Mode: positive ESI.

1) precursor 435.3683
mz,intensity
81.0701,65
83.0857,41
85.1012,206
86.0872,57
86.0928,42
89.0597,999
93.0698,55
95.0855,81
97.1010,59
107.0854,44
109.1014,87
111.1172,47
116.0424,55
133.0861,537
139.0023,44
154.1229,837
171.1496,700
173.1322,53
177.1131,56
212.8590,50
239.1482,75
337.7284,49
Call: Low-mass fragments fit 173.1322 C13H17+, 171.1496 C9H19N2O+, 154.1229 C9H16NO+, 133.0861 C6H13O3+, 109.1014 C8H13+, 97.1010 C7H13+, 95.0855 C7H11+, 93.0698 C7H9+, 89.0597 C4H9O2+, 85.1012 C6H13+, 81.0701 C6H9+. Formula: undetermined. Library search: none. Retention time: 681 s.

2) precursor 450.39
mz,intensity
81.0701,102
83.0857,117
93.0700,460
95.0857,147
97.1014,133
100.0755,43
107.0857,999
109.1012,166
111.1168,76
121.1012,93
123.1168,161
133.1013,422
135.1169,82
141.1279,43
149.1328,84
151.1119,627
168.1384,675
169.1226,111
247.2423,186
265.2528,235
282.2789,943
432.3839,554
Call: Low-mass fragments fit 169.1226 C10H17O2+, 168.1384 C10H18NO+, 151.1119 C10H15O+, 149.1328 C11H17+, 135.1169 C10H15+, 133.1013 C10H13+, 123.1168 C9H15+, 121.1012 C9H13+, 111.1168 C8H15+, 109.1012 C8H13+, 107.0857 C8H11+, 97.1014 C7H13+, 95.0857 C7H11+, 93.0700 C7H9+, 83.0857 C6H11+, 81.0701 C6H9+. Formula: undetermined. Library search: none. Retention time: 681 s.

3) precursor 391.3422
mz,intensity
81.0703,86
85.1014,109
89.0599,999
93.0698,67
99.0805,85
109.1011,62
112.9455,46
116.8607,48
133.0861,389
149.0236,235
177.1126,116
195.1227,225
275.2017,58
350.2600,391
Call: Low-mass fragments fit 133.0861 C6H13O3+, 109.1011 C8H13+, 99.0805 C6H11O+, 93.0698 C7H9+, 89.0599 C4H9O2+, 85.1014 C6H13+, 81.0703 C6H9+. Formula: undetermined. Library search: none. Retention time: 682 s.

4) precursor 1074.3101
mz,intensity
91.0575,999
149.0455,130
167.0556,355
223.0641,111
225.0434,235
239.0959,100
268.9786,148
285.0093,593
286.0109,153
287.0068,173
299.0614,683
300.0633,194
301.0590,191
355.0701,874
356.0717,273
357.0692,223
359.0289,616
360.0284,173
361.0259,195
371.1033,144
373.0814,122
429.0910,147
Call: Likely siloxane background ion. Confidence 0.95. Retention time: 682 s.

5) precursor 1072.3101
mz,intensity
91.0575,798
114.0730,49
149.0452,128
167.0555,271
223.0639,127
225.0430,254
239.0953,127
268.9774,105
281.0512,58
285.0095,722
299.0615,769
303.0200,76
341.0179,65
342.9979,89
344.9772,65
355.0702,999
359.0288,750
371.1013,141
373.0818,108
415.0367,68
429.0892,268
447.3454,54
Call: Likely siloxane background ion. Confidence 0.95. Retention time: 683 s.

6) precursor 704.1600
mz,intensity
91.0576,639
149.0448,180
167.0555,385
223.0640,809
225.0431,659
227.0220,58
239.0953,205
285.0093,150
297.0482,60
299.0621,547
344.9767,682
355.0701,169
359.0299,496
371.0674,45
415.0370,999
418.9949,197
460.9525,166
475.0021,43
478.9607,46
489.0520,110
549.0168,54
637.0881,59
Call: Likely siloxane background ion. Confidence 0.95. Retention time: 683 s.

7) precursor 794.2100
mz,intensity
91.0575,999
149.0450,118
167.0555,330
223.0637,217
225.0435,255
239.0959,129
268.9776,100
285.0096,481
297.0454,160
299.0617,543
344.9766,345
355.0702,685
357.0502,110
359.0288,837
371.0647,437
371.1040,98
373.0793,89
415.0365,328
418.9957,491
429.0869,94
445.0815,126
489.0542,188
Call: Likely siloxane background ion. Confidence 0.95. Retention time: 686 s.

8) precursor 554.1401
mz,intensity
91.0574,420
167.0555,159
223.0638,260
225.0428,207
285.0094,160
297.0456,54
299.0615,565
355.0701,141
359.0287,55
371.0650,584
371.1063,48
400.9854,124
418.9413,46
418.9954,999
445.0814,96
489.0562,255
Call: Likely siloxane background ion. Confidence 0.95. Retention time: 687 s.

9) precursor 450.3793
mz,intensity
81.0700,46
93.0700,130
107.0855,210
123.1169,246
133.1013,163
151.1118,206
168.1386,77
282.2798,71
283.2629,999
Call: Low-mass fragments fit 168.1386 C10H18NO+, 151.1118 C10H15O+, 133.1013 C10H13+, 123.1169 C9H15+, 107.0855 C8H11+, 93.0700 C7H9+. Formula: undetermined. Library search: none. Retention time: 687 s.

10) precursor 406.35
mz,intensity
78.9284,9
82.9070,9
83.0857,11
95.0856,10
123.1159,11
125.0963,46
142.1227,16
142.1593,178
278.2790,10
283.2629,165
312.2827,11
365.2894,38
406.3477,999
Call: Low-mass fragments fit 142.1593 C9H20N+, 142.1227 C8H16NO+, 125.0963 C8H13O+, 95.0856 C7H11+, 83.0857 C6H11+. Formula: undetermined. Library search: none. Retention time: 688 s.

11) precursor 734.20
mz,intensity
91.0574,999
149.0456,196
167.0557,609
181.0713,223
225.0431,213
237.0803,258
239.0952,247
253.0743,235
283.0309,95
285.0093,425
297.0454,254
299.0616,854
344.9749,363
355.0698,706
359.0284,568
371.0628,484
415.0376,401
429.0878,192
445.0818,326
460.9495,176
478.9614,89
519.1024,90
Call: Likely siloxane background ion. Confidence 0.95. Retention time: 688 s.

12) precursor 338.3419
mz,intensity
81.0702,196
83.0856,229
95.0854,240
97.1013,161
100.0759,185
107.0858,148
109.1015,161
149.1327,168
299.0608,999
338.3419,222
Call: Low-mass fragments fit 109.1015 C8H13+, 107.0858 C8H11+, 100.0759 C5H10NO+, 97.1013 C7H13+, 95.0854 C7H11+, 83.0856 C6H11+, 81.0702 C6H9+. Formula: undetermined. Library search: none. Retention time: 689 s.

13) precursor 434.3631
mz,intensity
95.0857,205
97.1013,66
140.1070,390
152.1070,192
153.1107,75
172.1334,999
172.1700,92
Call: Low-mass fragments fit 172.1700 C10H22NO+, 172.1334 C9H18NO2+, 152.1070 C9H14NO+, 140.1070 C8H14NO+, 97.1013 C7H13+, 95.0857 C7H11+. Formula: undetermined. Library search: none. Retention time: 690 s.

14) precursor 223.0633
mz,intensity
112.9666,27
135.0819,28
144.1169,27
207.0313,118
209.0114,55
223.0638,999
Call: Likely siloxane background ion. This scan alone may not settle the call. Confidence 0.93. Retention time: 691 s.

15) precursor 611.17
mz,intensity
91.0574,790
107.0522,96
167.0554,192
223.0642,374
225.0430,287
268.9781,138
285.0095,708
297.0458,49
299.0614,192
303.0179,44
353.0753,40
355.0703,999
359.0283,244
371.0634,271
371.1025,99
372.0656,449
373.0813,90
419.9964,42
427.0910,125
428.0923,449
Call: Likely siloxane background ion. Confidence 0.95. Retention time: 691 s.

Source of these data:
Source given for the study: environmental samples
MS platform: Q Exactive
Study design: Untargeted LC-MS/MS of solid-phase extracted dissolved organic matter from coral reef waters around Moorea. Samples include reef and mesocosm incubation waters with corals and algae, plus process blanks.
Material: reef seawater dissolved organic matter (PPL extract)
Extract: solid-phase extraction (PPL)
Setting: coral reef, Moorea
Dataset: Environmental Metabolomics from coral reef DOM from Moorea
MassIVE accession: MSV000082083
